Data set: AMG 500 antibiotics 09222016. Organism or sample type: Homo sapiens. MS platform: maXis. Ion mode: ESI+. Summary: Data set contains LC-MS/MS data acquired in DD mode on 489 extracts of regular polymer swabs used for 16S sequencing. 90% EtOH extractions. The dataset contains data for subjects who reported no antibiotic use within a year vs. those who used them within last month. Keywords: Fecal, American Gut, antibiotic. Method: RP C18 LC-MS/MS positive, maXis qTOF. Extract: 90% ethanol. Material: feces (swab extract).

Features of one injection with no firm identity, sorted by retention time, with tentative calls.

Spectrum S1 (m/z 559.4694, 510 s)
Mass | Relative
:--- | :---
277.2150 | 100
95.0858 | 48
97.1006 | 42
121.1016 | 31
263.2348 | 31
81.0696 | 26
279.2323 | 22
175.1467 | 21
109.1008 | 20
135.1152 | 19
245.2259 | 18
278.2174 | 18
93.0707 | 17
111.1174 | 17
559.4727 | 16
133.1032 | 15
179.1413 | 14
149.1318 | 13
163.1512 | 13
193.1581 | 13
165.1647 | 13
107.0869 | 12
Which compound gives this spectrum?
Best ion formula, uncertain: C36H63O4+. A better scan would help confirm this.
Assigned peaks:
- 81.0696 = C6H9+
- 95.0858 = C7H11+
- 97.1006 = C7H13+
- 109.1008 = C8H13+
- 121.1016 = C9H13+
- 149.1318 = C11H17+
- 175.1467 = C13H19+
- 193.1581 = C13H21O+
- 245.2259 = C18H29+
- 263.2348 = C18H31O+
- 277.2150 = C18H29O2+
- 559.4727 = C36H63O4+ (precursor)

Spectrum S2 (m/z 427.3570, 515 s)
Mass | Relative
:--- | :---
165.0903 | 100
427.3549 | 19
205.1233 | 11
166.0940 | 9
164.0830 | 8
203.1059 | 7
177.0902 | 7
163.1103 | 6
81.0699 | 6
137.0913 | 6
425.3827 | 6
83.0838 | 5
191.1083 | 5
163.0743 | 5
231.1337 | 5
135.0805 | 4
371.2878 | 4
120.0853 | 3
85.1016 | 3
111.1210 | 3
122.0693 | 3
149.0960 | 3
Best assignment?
Ion C29H47O2+, likely [M+H]+ of C29H46O2; structure open. A better scan would help confirm this.
Chance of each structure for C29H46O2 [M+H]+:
- CC(C)=CCCC(C)=CCCC(C)CCCC1(C)CCc2c(C)c(O)c(C)c(C)c2O1 0.25
- Cc1c(C)c2c(c(C)c1O)CCC(C)(CCCC(C)CC=CC(C)C=CCC(C)C)O2 0.12
- CC(C)=CCCC(C)CCCC(C)=CCCC1(C)CCc2c(C)c(O)c(C)c(C)c2O1 (in silico) 0.03
- not listed 0.60
Assigned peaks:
- 81.0699 = C6H9+
- 135.0805 = C9H11O+
- 163.0743 = C10H11O2+
- 163.1103 = C11H15O+
- 165.0903 = C10H13O2+
- 177.0902 = C11H13O2+
- 203.1059 = C13H15O2+
- 427.3549 = C29H47O2+ (precursor)

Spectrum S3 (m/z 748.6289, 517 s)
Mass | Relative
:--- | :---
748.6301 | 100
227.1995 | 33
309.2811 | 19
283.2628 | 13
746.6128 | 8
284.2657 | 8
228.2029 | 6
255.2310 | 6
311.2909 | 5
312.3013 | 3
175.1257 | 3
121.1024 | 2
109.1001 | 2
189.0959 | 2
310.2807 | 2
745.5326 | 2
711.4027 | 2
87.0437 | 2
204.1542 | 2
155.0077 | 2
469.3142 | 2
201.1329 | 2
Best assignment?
By mass alone: 109.1001 C8H13+, 87.0437 C4H7O2+.

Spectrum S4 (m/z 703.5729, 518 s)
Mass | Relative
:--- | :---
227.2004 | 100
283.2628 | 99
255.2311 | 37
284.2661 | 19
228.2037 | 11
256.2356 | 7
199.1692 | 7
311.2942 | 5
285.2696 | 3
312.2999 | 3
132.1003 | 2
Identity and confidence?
[M+H]+ of C40H78O9; probably CCCCCCCCCCCCCCCC(=O)OCCOCCOCCOCCOCCOCCOC(=O)CCCCCCCCCCC or a near isomer.
Assigned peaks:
- 199.1692 = C12H23O2+
- 227.2004 = C14H27O2+
- 255.2311 = C16H31O2+
- 283.2628 = C18H35O2+
- 311.2942 = C20H39O2+

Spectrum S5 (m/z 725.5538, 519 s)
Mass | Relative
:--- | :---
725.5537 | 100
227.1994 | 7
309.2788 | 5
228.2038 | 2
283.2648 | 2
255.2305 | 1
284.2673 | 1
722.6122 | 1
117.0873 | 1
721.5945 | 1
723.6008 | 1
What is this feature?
Tentatively CCCCCCCCCCCCCCCC(=O)OCCOCCOCCOCCOCCOCCOC(=O)CCCCCCCCCCC or a related isomer (C40H78O9, [M+Na]+).
Assigned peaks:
- 227.1994 = C14H27O2+
- 255.2305 = C16H31O2+
- 309.2788 = C20H37O2+
- 725.5537 = C40H78NaO9+ (precursor)

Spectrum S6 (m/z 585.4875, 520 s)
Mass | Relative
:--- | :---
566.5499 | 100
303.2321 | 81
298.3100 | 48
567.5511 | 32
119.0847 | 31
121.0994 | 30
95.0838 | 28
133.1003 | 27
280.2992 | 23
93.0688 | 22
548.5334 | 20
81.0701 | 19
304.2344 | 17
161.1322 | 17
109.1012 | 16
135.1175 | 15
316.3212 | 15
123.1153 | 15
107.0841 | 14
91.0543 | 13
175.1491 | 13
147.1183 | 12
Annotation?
By mass alone: 161.1322 C12H17+, 133.1003 C10H13+, 119.0847 C9H11+, 109.1012 C8H13+, 93.0688 C7H9+, 91.0543 C7H7+, 81.0701 C6H9+.

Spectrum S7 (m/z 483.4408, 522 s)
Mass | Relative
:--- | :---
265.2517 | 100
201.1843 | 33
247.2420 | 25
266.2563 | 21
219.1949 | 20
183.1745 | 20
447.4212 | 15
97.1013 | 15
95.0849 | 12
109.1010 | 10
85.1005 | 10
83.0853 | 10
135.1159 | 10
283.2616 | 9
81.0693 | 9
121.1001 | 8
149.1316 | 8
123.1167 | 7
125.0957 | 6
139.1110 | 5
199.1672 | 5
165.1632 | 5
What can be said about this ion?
Tentatively 12-dodecanoyloxyoctadecanoic acid, CCCCCCCCCCCC(=O)OC(CCCCCC)CCCCCCCCCCC(=O)O or a related isomer (C30H58O4, [M+H]+). Class: Fatty Acyls.
Chance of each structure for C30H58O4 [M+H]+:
- FAHFA 30:0, CCCCCCCCCCCC(=O)OC(CCCCCCCCC)CCCCCCCC(=O)O 0.10
- 12-dodecanoyloxyoctadecanoic acid, CCCCCCCCCCCC(=O)OC(CCCCCC)CCCCCCCCCCC(=O)O 0.10
- 10-dodecanoyloxyoctadecanoic acid, CCCCCCCCCCCC(=O)OC(CCCCCCCC)CCCCCCCCC(=O)O 0.04
- not listed 0.76
Assigned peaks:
- 81.0693 = C6H9+
- 83.0853 = C6H11+
- 85.1005 = C6H13+
- 95.0849 = C7H11+
- 97.1013 = C7H13+
- 109.1010 = C8H13+
- 121.1001 = C9H13+
- 123.1167 = C9H15+
- 125.0957 = C8H13O+
- 135.1159 = C10H15+
- 139.1110 = C9H15O+
- 149.1316 = C11H17+
- 165.1632 = C12H21+
- 183.1745 = C12H23O+
- 201.1843 = C12H25O2+
- 219.1949 = C12H27O3+
- 247.2420 = C18H31+
- 265.2517 = C18H33O+
- 283.2616 = C18H35O2+

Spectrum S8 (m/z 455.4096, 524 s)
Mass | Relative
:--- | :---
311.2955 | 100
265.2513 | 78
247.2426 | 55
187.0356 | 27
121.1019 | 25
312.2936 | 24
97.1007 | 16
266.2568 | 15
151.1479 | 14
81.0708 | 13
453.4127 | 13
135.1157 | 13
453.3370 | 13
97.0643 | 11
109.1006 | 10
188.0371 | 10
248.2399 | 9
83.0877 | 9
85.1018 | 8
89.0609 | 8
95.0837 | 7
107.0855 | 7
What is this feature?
By mass alone: 151.1479 C11H19+, 135.1157 C10H15+, 109.1006 C8H13+, 107.0855 C8H11+, 97.1007 C7H13+, 97.0643 C6H9O+.

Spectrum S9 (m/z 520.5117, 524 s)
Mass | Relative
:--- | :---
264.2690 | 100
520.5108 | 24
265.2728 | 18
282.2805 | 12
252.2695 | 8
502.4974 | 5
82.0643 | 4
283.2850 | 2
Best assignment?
Likely the lipid Cer 34:1;O2 (C34H67NO3, [M+H-H2O]+).

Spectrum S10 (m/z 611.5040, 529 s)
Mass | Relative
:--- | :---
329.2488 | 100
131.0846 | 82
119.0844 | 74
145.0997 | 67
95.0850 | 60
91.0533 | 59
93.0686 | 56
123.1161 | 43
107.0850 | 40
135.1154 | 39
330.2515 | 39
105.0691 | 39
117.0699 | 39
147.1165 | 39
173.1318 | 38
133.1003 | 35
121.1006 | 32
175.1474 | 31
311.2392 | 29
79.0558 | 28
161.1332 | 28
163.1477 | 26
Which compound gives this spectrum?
Best ion formula, uncertain: C40H67O4+.
Assigned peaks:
- 91.0533 = C7H7+
- 93.0686 = C7H9+
- 95.0850 = C7H11+
- 105.0691 = C8H9+
- 107.0850 = C8H11+
- 117.0699 = C9H9+
- 119.0844 = C9H11+
- 121.1006 = C9H13+
- 123.1161 = C9H15+
- 131.0846 = C10H11+
- 133.1003 = C10H13+
- 135.1154 = C10H15+
- 145.0997 = C11H13+
- 147.1165 = C11H15+
- 163.1477 = C12H19+
- 173.1318 = C13H17+
- 175.1474 = C13H19+

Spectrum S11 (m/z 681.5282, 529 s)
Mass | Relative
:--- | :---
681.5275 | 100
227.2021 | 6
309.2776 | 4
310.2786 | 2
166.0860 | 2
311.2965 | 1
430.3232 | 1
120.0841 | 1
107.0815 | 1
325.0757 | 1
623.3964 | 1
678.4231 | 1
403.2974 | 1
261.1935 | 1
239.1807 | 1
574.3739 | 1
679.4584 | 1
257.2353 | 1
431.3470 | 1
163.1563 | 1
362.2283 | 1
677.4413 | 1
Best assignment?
Best ion formula, uncertain: C38H74NaO8+. Another ion of the same compound would help confirm this.

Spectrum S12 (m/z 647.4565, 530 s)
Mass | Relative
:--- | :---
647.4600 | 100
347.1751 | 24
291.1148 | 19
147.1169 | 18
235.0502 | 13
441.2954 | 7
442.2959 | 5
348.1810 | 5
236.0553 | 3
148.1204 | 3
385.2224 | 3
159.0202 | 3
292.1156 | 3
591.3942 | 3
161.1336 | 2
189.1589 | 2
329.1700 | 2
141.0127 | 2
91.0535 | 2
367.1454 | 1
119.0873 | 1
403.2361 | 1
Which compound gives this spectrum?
[M+H]+ of C42H63O3P; best candidate, uncertain: Irgafos 168, CC(C)(C)c1ccc(OP(Oc2ccc(C(C)(C)C)cc2C(C)(C)C)Oc2ccc(C(C)(C)C)cc2C(C)(C)C)c(C(C)(C)C)c1. Class: Benzene and substituted derivatives.
Chance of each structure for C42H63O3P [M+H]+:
- Irgafos 168, CC(C)(C)c1ccc(OP(Oc2ccc(C(C)(C)C)cc2C(C)(C)C)Oc2ccc(C(C)(C)C)cc2C(C)(C)C)c(C(C)(C)C)c1 0.59
- tris(3,5-ditert-butylphenyl) phosphite, CC(C)(C)c1cc(OP(Oc2cc(C(C)(C)C)cc(C(C)(C)C)c2)Oc2cc(C(C)(C)C)cc(C(C)(C)C)c2)cc(C(C)(C)C)c1 0.04
- not listed 0.37
Assigned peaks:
- 91.0535 = C7H7+
- 147.1169 = C11H15+
- 159.0202 = C6H8O3P+
- 235.0502 = C12H12O3P+
- 347.1751 = C20H28O3P+
- 367.1454 = C22H24O3P+
- 591.3942 = C38H56O3P+
- 647.4600 = C42H64O3P+ (precursor)

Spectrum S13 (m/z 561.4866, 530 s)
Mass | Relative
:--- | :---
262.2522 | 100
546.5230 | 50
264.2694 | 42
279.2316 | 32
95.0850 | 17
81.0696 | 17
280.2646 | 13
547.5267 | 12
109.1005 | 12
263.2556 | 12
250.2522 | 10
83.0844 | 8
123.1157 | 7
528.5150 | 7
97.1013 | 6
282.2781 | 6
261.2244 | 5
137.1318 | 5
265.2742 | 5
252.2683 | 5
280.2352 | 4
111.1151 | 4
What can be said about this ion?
Ion formula C36H65O4+; adduct and structure open. A better scan would help confirm this. Much of the strong signal is not assigned to this ion.

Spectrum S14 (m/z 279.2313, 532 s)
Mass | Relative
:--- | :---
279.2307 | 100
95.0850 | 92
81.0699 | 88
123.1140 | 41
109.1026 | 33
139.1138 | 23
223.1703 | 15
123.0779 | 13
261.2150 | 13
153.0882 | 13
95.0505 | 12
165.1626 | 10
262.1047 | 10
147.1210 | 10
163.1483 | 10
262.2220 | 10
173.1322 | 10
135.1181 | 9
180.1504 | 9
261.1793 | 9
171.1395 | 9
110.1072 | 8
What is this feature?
Ion formula C18H31O2+; adduct and structure open. Possibly formed in the source.

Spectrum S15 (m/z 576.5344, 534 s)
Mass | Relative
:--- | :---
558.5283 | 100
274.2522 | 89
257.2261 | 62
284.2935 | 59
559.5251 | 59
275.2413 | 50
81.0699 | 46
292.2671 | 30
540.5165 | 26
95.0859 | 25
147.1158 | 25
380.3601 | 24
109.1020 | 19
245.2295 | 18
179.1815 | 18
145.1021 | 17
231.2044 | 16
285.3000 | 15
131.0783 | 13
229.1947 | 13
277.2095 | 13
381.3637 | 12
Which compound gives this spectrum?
Best ion formula, uncertain: C37H70NO3+.

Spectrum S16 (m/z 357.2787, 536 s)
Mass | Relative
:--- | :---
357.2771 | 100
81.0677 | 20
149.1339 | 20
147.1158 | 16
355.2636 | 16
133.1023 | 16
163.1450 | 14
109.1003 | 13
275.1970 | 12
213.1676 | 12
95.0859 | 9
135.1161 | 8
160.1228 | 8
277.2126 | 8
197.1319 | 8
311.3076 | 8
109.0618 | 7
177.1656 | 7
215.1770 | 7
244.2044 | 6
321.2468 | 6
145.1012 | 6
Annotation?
Best ion formula, uncertain: C24H37O2+.

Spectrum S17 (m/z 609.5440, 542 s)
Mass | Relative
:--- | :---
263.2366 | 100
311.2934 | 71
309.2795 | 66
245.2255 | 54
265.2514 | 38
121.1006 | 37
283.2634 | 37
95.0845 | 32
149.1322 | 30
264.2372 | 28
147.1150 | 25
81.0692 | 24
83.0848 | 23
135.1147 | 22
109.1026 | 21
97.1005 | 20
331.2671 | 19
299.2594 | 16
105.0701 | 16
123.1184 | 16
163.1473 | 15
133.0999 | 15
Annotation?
Best ion formula, uncertain: C38H73O5+.
Assigned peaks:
- 81.0692 = C6H9+
- 83.0848 = C6H11+
- 95.0845 = C7H11+
- 97.1005 = C7H13+
- 105.0701 = C8H9+
- 121.1006 = C9H13+
- 133.0999 = C10H13+
- 149.1322 = C11H17+
- 163.1473 = C12H19+
- 245.2255 = C18H29+
- 263.2366 = C18H31O+
- 265.2514 = C18H33O+
- 283.2634 = C18H35O2+
- 311.2934 = C20H39O2+

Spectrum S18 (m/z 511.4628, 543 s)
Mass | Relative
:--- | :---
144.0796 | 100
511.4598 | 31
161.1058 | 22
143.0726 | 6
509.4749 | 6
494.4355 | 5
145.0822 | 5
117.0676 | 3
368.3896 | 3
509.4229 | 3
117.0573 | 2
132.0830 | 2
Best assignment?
[M+H]+ of C34H58N2O; probably tryptamine-C24:0, CCCCCCCCCCCCCCCCCCCCCCCC(=O)NCCc1c[nH]c2ccccc12 or a near isomer. Class: Indoles and derivatives.
Chance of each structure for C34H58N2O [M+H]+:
- tryptamine-C24:0, CCCCCCCCCCCCCCCCCCCCCCCC(=O)NCCc1c[nH]c2ccccc12 0.71
- not listed 0.29
Assigned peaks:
- 144.0796 = C10H10N+
- 161.1058 = C10H13N2+
- 494.4355 = C34H56NO+
- 511.4598 = C34H59N2O+ (precursor)

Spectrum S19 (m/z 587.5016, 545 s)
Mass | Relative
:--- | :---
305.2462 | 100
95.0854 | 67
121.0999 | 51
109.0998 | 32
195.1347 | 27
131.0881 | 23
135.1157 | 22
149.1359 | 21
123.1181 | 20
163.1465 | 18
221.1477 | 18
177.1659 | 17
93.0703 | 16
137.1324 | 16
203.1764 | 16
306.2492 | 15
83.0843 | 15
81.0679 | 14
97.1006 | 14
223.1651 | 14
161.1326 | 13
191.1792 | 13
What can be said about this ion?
Best ion formula, uncertain: C38H67O4+.
Assigned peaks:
- 83.0843 = C6H11+
- 93.0703 = C7H9+
- 95.0854 = C7H11+
- 97.1006 = C7H13+
- 109.0998 = C8H13+
- 121.0999 = C9H13+
- 135.1157 = C10H15+
- 137.1324 = C10H17+
- 161.1326 = C12H17+
- 191.1792 = C14H23+
- 305.2462 = C20H33O2+

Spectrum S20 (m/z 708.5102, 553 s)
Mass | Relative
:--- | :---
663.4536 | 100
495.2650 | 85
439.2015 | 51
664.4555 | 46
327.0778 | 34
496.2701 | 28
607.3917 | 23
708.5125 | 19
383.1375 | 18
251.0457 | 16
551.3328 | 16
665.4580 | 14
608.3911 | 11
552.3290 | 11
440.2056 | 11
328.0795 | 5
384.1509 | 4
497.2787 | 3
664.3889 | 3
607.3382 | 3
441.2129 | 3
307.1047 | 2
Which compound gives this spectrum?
Candidate ion formulas, none certain: C44H71NO4P+ 0.13.

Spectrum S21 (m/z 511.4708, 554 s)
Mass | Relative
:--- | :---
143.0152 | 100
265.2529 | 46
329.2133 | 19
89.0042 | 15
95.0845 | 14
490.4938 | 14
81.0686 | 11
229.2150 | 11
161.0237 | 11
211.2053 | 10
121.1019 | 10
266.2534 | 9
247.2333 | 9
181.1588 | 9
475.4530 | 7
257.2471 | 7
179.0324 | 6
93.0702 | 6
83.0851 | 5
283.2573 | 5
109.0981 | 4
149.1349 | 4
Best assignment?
By mass alone: 95.0845 C7H11+, 93.0702 C7H9+, 83.0851 C6H11+.

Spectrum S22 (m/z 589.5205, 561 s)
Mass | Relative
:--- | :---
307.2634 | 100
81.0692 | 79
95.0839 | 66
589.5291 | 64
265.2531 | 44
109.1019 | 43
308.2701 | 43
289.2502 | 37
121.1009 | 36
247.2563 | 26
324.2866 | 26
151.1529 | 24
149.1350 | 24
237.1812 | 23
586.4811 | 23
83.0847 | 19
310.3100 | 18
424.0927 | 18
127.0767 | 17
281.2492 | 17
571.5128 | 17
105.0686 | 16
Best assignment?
By mass alone: 121.1009 C9H13+, 83.0847 C6H11+, 81.0692 C6H9+.
